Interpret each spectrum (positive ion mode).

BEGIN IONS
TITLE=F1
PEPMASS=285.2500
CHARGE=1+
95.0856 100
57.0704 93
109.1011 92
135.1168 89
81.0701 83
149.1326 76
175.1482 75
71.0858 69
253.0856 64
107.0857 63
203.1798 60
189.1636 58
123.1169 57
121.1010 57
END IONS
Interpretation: Fragments with one fitting formula: 81.0701 C6H9+, 71.0858 C5H11+, 57.0704 C4H9+. Eluted at 17 s.

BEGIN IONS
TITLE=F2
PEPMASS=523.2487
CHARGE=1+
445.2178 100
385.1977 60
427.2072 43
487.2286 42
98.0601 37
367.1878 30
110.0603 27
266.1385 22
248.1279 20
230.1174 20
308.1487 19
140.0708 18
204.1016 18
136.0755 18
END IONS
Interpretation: Losses from the precursor: 2 H2O to 487.2286. Eluted at 37 s.

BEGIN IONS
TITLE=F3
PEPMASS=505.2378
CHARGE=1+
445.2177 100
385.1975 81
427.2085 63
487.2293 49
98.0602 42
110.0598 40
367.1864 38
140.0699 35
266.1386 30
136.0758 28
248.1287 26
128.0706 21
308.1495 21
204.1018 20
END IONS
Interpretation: Losses from the precursor: H2O to 487.2293, C2H4O2 to 445.2177. Candidate ion formulas, none certain: C22H37N2O11+ 0.54. Top candidate: [M+H]+ of C22H36N2O11. Eluted at 41 s.

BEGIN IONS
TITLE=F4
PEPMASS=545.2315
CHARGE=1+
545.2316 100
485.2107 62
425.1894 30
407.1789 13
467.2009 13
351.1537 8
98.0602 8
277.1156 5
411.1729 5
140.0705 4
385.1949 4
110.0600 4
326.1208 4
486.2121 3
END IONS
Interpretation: Losses from the precursor: C2H4O2 to 485.2107. Candidate ion formulas, none certain: C28H37N2O7S+ 0.45. Eluted at 47 s.

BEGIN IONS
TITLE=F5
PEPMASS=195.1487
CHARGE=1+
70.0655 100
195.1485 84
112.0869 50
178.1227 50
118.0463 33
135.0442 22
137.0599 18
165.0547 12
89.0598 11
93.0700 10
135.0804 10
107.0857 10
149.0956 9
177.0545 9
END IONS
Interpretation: Losses from the precursor: NH3 to 178.1227. Best ion formula, uncertain: C11H19N2O+. Eluted at 55 s.

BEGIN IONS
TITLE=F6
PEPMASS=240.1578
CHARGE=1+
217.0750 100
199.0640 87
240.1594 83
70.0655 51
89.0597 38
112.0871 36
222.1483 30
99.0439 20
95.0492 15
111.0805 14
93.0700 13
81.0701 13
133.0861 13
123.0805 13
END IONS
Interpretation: Losses from the precursor: H2O to 222.1483. C13H22NO3+; most likely C13H21NO3 as [M+H]+. No structure assigned. This scan alone may not settle the call. Eluted at 57 s.

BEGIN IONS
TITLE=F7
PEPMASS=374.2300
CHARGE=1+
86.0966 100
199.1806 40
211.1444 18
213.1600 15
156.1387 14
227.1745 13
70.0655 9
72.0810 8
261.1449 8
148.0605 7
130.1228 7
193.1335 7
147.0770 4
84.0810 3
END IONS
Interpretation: [M+H]+ of C17H31N3O6; a weak lead is Ile-Ile-Glu, CCC(C)C(N)C(=O)NC(C(=O)NC(CCC(=O)O)C(=O)O)C(C)CC or something close to it. Eluted at 80 s.
Chance of each structure for C17H31N3O6 [M+H]+: Ile-Ile-Glu, CCC(C)C(N)C(=O)NC(C(=O)NC(CCC(=O)O)C(=O)O)C(C)CC, p=16%; Leu-Leu-Glu, CC(C)CC(N)C(=O)NC(CC(C)C)C(=O)NC(CCC(=O)O)C(=O)O, p=10%; Ile-Leu-Glu, CCC(C)C(N)C(=O)NC(CC(C)C)C(=O)NC(CCC(=O)O)C(=O)O, p=7%; Leu-Ile-Glu, CCC(C)C(NC(=O)C(N)CC(C)C)C(=O)NC(CCC(=O)O)C(=O)O, p=5%; other, p=62%

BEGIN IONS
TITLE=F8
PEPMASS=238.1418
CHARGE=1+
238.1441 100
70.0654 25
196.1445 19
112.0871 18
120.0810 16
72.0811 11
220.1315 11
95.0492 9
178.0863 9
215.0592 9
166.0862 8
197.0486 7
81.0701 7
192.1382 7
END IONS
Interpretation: Losses from the precursor: H2O to 220.1315. Fragments with one fitting formula: 81.0701 C6H9+, 72.0811 C4H10N+, 70.0654 C4H8N+. Commonly read as 70.0654 (proline immonium), though other structures fit. Eluted at 80 s.

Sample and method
Source: Homo sapiens
MS platform: Q Exactive
Extract: ethanol-water (9:1)
Method: C18 positive ESI, Q Exactive
Clinical group: healthy
Material: feces
Dataset: Amerindians UrbanizationGradient
Repository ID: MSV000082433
